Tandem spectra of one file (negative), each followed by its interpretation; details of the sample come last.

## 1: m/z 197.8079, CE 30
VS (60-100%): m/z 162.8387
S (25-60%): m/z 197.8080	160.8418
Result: Reads as inorganic or metal-containing ion. This scan alone may not settle the call. Retention time: 1.1 min.

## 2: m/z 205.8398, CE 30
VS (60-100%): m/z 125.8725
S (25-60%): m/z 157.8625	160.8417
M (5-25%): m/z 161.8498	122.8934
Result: Reads as inorganic or metal-containing ion. Retention time: 1.2 min.

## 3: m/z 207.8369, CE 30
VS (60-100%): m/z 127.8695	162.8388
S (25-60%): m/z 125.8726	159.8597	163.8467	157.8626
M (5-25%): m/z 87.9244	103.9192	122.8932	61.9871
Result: Reads as inorganic or metal-containing ion. Retention time: 1.4 min.

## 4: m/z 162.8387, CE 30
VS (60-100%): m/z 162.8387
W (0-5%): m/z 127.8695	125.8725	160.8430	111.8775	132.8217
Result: Reads as inorganic or metal-containing ion. Retention time: 1.2 min.

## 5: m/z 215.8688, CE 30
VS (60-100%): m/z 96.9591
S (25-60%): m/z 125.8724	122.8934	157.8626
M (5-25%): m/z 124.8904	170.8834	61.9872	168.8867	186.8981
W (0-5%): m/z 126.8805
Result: Reads as inorganic or metal-containing ion. Retention time: 1.5 min.

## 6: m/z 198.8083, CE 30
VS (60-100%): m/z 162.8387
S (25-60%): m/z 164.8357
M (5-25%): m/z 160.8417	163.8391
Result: Reads as inorganic or metal-containing ion. Retention time: 1.1 min.

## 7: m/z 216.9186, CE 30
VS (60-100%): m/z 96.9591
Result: Reads as inorganic or metal-containing ion. This scan alone may not settle the call. The spectrum may be mixed. Retention time: 1.2 min.

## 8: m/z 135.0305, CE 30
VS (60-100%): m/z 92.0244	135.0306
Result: Tentative composition C5H3N4O-. This scan alone may not settle the call. Retention time: 1.3 min.

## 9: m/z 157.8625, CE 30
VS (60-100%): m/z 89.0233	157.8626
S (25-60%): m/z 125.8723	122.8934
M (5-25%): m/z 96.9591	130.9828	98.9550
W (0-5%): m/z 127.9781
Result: Reads as inorganic or metal-containing ion. This scan alone may not settle the call. Retention time: 1.3 min.

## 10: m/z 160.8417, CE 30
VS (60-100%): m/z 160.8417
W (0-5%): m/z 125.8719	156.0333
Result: Reads as inorganic or metal-containing ion. This scan alone may not settle the call. Retention time: 1.3 min.

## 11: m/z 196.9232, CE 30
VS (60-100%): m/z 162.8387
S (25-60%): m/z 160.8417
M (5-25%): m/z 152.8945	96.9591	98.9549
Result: Reads as inorganic or metal-containing ion. The spectrum may be mixed. Retention time: 1.2 min.

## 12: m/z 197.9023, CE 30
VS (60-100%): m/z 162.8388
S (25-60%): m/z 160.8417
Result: Reads as inorganic or metal-containing ion. The spectrum may be mixed. Retention time: 1.4 min.

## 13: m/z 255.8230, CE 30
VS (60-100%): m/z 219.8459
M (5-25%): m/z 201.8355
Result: Reads as inorganic or metal-containing ion. Retention time: 1.3 min.

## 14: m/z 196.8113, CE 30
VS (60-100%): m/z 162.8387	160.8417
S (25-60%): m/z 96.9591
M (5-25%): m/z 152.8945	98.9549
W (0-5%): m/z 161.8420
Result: Reads as inorganic or metal-containing ion. The spectrum may be mixed. Retention time: 1.1 min.

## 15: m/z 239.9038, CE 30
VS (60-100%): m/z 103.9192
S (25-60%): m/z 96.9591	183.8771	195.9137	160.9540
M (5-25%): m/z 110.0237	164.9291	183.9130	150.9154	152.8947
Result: Reads as inorganic or metal-containing ion. Retention time: 1.3 min.

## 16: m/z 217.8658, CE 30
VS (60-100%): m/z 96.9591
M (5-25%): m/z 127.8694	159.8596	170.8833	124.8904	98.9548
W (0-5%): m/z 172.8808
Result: Reads as inorganic or metal-containing ion. Retention time: 1.4 min.

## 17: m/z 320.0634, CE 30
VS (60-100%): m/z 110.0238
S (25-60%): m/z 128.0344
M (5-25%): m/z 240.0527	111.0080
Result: Formula: undetermined. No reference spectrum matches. Retention time: 1.3 min.

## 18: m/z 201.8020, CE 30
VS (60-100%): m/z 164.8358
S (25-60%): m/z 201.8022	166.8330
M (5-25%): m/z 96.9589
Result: Reads as inorganic or metal-containing ion. This scan alone may not settle the call. Retention time: 1.1 min.

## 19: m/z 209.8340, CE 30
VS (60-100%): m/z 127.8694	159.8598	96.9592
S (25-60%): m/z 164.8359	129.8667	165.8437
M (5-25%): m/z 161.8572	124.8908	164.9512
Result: Reads as inorganic or metal-containing ion. Retention time: 1.3 min.

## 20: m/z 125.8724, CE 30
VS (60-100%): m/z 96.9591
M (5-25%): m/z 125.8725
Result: Reads as inorganic or metal-containing ion. Retention time: 1.4 min.

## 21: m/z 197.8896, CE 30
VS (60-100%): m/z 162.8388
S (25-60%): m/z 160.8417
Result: Reads as inorganic or metal-containing ion. The spectrum may be mixed. Retention time: 1.4 min.

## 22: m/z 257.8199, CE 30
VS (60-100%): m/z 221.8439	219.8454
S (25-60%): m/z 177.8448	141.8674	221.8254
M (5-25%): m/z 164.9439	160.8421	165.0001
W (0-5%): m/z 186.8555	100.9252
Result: Reads as inorganic or metal-containing ion. This scan alone may not settle the call. Retention time: 1.2 min.

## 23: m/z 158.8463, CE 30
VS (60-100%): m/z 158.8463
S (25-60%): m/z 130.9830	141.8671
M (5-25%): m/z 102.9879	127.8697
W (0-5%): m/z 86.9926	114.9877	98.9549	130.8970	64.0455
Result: Reads as inorganic or metal-containing ion. Retention time: 1.3 min.

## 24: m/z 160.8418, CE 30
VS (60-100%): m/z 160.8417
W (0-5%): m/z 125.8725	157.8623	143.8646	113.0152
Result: Reads as inorganic or metal-containing ion. Retention time: 1.4 min.

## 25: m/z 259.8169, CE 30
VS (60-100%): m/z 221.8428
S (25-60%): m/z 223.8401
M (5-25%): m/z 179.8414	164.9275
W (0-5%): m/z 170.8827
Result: Reads as inorganic or metal-containing ion. Retention time: 1.3 min.

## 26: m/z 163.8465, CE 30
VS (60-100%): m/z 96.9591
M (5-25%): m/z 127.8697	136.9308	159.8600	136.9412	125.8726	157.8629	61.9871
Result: Reads as inorganic or metal-containing ion. Retention time: 1.5 min.

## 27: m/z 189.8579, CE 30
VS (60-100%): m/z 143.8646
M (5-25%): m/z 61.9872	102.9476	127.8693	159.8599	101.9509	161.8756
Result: Reads as inorganic or metal-containing ion. This scan alone may not settle the call. Retention time: 1.2 min.

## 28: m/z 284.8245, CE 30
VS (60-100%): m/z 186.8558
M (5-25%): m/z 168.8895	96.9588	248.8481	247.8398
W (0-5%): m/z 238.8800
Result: Reads as inorganic or metal-containing ion. Retention time: 1.2 min.

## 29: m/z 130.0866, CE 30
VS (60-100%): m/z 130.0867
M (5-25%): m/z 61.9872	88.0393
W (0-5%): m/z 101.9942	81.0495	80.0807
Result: Composition C6H12NO2-; not identified further. This scan alone may not settle the call. Retention time: 1.4 min.

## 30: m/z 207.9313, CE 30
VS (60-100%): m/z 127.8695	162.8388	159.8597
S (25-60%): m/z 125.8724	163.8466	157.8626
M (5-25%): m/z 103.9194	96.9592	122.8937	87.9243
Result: Reads as inorganic or metal-containing ion. The spectrum may be mixed. Retention time: 1.3 min.

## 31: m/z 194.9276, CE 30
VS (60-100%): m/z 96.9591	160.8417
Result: Reads as inorganic or metal-containing ion. Retention time: 1.2 min.

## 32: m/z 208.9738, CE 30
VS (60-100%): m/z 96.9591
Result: Reads as inorganic or metal-containing ion. Retention time: 1.3 min.

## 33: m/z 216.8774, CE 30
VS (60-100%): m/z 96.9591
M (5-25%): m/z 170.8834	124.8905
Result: Reads as inorganic or metal-containing ion. The spectrum may be mixed. Retention time: 1.5 min.

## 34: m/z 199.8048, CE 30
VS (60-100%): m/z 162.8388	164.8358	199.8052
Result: Reads as inorganic or metal-containing ion. Retention time: 1.2 min.

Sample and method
Organism or sample type: Homo sapiens
MS platform: Thermo Q Exactive Orbitrap
Run details: method: negative mode, reversed phase; time: 24 h; material: cultured cells; strain: T24 bladder cancer cell line; chromatography: Reversed phase; Acquity UPLC HSS T3 (150 x 2.1mm,1.8um); sample source: T24 cells
Study: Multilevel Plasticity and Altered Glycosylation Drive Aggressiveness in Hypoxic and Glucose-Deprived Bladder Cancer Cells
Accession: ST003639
